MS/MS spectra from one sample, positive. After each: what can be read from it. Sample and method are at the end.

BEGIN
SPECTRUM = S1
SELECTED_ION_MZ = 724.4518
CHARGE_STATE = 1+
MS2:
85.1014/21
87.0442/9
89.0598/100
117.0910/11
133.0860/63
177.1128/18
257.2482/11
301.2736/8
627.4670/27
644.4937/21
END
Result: Tentatively CCCCCCCCCCCCOCCOCCOCCOCCOCCOCCOCCOCCOCCOCCOS(=O)(=O)O or a related isomer (C32H66O14S, [M+NH4]+). Likely class: Organic sulfuric acids and derivatives. (p = 0.66). Eluted at 11.8 min.
Ranked candidates for C32H66O14S [M+NH4]+: 66% CCCCCCCCCCCCOCCOCCOCCOCCOCCOCCOCCOCCOCCOCCOS(=O)(=O)O; 34% other
Annotated peaks: 627.4670 C32H67O11+ (loss of H3NO3S); 301.2736 C18H37O3+; 257.2482 C16H33O2+; 177.1128 C8H17O4+; 133.0860 C6H13O3+; 117.0910 C6H13O2+; 89.0598 C4H9O2+; 87.0442 C4H7O2+; 85.1014 C6H13+

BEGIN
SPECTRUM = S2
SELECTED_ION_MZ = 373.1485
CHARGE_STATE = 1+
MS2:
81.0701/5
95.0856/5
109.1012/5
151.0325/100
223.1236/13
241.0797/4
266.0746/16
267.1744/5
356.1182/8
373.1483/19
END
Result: C22H21N4S+; most likely C22H20N4S as [M+H]+. No structure assigned. (p = 0.78). Eluted at 10.0 min.
Annotated peaks: 373.1483 C22H21N4S+ (precursor); 266.0746 C15H12N3S+; 241.0797 C14H13N2S+; 223.1236 C15H15N2+; 151.0325 C7H7N2S+; 109.1012 C8H13+; 95.0856 C7H11+; 81.0701 C6H9+

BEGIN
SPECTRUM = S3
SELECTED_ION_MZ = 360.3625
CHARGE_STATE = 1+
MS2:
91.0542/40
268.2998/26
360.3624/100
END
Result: [M]+ of C25H46N: Cetalkonium, CCCCCCCCCCCCCCCC[N+](C)(C)Cc1ccccc1, or an isomer much like it. Likely class: Benzene and substituted derivatives. (p = 0.97). Eluted at 13.0 min.
Ranked candidates for C25H46N [M]+: 97% Cetalkonium, CCCCCCCCCCCCCCCC[N+](C)(C)Cc1ccccc1; 3% other
Annotated peaks: 360.3624 C25H46N+ (precursor); 268.2998 C18H38N+ (loss of C7H8); 91.0542 C7H7+

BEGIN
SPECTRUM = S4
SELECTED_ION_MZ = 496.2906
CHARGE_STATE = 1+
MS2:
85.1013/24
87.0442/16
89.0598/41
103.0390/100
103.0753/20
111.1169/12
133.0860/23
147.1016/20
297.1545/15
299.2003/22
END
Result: C26H42NO8+; most likely C26H38O8 as [M+NH4]+. No structure assigned. (p = 0.80). Eluted at 10.8 min.
Annotated peaks: 299.2003 C20H27O2+; 297.1545 C12H25O8+; 147.1016 C7H15O3+; 133.0860 C6H13O3+; 111.1169 C8H15+; 103.0753 C5H11O2+; 103.0390 C4H7O3+; 89.0598 C4H9O2+; 87.0442 C4H7O2+; 85.1013 C6H13+

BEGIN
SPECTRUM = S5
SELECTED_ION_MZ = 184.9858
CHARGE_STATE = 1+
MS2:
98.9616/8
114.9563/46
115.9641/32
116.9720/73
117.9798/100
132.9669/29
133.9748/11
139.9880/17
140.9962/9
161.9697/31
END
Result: Likely inorganic or metal-containing ion. (p = 0.80). Eluted at 12.2 min.

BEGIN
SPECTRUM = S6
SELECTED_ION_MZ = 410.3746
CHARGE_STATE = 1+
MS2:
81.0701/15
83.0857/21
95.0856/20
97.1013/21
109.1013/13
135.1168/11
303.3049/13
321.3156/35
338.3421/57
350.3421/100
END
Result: C24H48N3O2+; most likely C24H47N3O2 as [M+H]+. No structure assigned. (p = 0.82). Eluted at 12.0 min.
Annotated peaks: 350.3421 C23H44NO+ (loss of CH4N2O); 338.3421 C22H44NO+ (loss of C2H4N2O); 321.3156 C22H41O+ (loss of C2H7N3O); 303.3049 C22H39+; 135.1168 C10H15+; 109.1013 C8H13+; 97.1013 C7H13+; 95.0856 C7H11+; 83.0857 C6H11+; 81.0701 C6H9+

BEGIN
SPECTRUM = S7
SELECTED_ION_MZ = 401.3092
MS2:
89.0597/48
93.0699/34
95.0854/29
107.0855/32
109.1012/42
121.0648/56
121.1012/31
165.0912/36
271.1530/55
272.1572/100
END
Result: Ion formula probably C22H42NO5+. What was isolated is the M+1 isotope of that ion. (p = 0.81). Eluted at 10.5 min.

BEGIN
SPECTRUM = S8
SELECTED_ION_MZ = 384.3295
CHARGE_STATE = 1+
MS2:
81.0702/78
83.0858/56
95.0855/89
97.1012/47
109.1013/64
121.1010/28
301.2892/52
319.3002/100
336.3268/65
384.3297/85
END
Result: C23H46NOS+; most likely C23H45NOS as [M+H]+. No structure assigned. (p = 0.85). Eluted at 12.0 min.
Annotated peaks: 384.3297 C23H46NOS+ (precursor); 336.3268 C22H42NO+ (loss of CH4S); 319.3002 C22H39O+ (loss of CH7NS); 301.2892 C22H37+ (loss of CH9NOS); 121.1010 C9H13+; 109.1013 C8H13+; 97.1012 C7H13+; 95.0855 C7H11+; 83.0858 C6H11+; 81.0702 C6H9+

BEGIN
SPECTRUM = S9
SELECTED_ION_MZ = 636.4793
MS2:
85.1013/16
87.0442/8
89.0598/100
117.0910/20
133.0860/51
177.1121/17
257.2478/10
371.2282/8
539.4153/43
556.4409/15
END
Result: Fragments with one fitting formula: 133.0860 C6H13O3+, 117.0910 C6H13O2+, 89.0598 C4H9O2+, 87.0442 C4H7O2+, 85.1013 C6H13+. No formula scored well. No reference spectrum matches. Eluted at 11.7 min.

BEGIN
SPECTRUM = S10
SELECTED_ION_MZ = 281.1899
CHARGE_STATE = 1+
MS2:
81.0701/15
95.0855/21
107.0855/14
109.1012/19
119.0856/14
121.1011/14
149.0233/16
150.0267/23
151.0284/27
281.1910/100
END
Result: Ion formula probably C20H25O+. Another ion of the same compound would help confirm this. (p = 0.83). Eluted at 10.2 min.
Annotated peaks: 281.1910 C20H25O+ (precursor); 121.1011 C9H13+; 119.0856 C9H11+; 109.1012 C8H13+; 107.0855 C8H11+; 95.0855 C7H11+; 81.0701 C6H9+

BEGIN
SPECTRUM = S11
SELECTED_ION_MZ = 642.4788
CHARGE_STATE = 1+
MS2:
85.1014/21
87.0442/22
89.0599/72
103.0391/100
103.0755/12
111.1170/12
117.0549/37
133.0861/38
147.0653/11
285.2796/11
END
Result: Tentatively CCCCCCCCCCCCCCOCCOCCOCCOCCOCCOCCOCCOCCOCC(=O)O or a related isomer (C32H64O11, [M+NH4]+). Likely class: Carboxylic acids and derivatives. (p = 0.56). Eluted at 11.2 min.
Ranked candidates for C32H64O11 [M+NH4]+: 56% CCCCCCCCCCCCCCOCCOCCOCCOCCOCCOCCOCCOCCOCC(=O)O; 44% other
Annotated peaks: 285.2796 C18H37O2+; 147.0653 C6H11O4+; 133.0861 C6H13O3+; 117.0549 C5H9O3+; 111.1170 C8H15+; 103.0755 C5H11O2+; 103.0391 C4H7O3+; 89.0599 C4H9O2+; 87.0442 C4H7O2+; 85.1014 C6H13+

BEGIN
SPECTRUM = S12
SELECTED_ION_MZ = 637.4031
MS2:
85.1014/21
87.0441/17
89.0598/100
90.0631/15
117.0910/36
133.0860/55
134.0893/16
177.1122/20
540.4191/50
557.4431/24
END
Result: Tentatively CCCCCCCCCCCCOCCOCCOCCOCCOCCOCCOCCOCCOS(=O)(=O)O or a related isomer (C28H58O12S, [M+NH4]+). Likely class: Organic sulfuric acids and derivatives. What was isolated is the M+1 isotope of that ion. (p = 0.65). Eluted at 11.7 min.

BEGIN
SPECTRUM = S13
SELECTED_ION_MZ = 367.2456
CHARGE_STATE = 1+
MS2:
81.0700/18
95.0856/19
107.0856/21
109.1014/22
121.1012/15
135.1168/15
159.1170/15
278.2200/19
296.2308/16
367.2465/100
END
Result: C19H36NaO5+; most likely C19H36O5 as [M+Na]+. No structure assigned. Another ion of the same compound would help confirm this. (p = 0.88). Eluted at 10.1 min.
Annotated peaks: 367.2465 C19H36NaO5+ (precursor); 159.1170 C12H15+; 135.1168 C10H15+; 121.1012 C9H13+; 109.1014 C8H13+; 107.0856 C8H11+; 95.0856 C7H11+; 81.0700 C6H9+

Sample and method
Source given for the study: environmental samples
Instrument: Q Exactive
Preparation in this study: DOM extracted from seawater by solid-phase extraction (PPL cartridges); analysed by LC-MS on a Q Exactive.
Extract: solid-phase extraction (PPL)
Material: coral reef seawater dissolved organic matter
Method: Q Exactive LC-MS
Setting: coral reef
Project: DOM - Curacao Coral Reef
MassIVE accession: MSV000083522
